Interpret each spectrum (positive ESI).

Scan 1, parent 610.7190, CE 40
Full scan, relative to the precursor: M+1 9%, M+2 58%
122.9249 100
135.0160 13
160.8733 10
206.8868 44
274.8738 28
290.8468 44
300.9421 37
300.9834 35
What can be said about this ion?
Reads as inorganic or metal-containing ion. Estimated probability 0.80. Retention 1.2 min.

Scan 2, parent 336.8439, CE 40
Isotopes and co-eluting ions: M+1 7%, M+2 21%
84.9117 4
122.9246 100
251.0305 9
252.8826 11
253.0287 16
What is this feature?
Reads as inorganic or metal-containing ion. Estimated probability 0.80. Retention 1.2 min.

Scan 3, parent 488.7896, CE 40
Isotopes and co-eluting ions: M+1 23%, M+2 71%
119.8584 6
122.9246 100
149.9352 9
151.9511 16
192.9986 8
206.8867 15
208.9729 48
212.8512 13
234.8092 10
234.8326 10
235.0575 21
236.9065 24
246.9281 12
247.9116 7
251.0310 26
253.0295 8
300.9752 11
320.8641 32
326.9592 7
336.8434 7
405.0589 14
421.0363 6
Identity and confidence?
Reads as inorganic or metal-containing ion. Estimated probability 0.80. Retention 1.2 min.

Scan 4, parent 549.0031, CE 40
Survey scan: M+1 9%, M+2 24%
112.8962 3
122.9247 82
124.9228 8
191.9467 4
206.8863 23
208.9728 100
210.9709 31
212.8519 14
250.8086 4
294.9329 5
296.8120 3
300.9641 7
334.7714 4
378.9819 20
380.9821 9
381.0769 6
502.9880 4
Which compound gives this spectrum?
Reads as inorganic or metal-containing ion. Estimated probability 0.80. Retention 1.2 min.

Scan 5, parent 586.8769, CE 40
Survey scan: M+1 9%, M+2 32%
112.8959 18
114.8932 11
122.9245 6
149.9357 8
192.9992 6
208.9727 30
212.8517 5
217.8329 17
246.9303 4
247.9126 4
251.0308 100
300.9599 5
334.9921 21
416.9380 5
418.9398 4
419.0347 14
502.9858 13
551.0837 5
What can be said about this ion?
Reads as inorganic or metal-containing ion. Estimated probability 0.80. Retention 1.2 min.

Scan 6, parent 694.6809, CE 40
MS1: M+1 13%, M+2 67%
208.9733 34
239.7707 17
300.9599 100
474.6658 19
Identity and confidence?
Reads as inorganic or metal-containing ion. Estimated probability 0.65. Retention 1.2 min.

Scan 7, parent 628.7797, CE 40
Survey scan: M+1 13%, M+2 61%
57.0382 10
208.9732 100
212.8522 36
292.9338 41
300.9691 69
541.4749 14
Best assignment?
Reads as inorganic or metal-containing ion. Estimated probability 0.80. Retention 1.3 min.

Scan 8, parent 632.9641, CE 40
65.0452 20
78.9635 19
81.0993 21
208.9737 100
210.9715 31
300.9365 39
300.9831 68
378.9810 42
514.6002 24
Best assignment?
Reads as inorganic or metal-containing ion. Estimated probability 0.65. Retention 1.3 min.

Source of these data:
Species: Triticum aestivum
Mass spectrometer: Thermo Q Exactive HF-X Orbitrap
This injection: method: positive polarity, C18; extract: 80% methanol; strain: Zhengmai 7698; material: grain; sample source: wheat grains; chromatography: Reversed phase; Thermo Hypersil GOLD C18 (100 x 2.1mm, 1.9um)
Data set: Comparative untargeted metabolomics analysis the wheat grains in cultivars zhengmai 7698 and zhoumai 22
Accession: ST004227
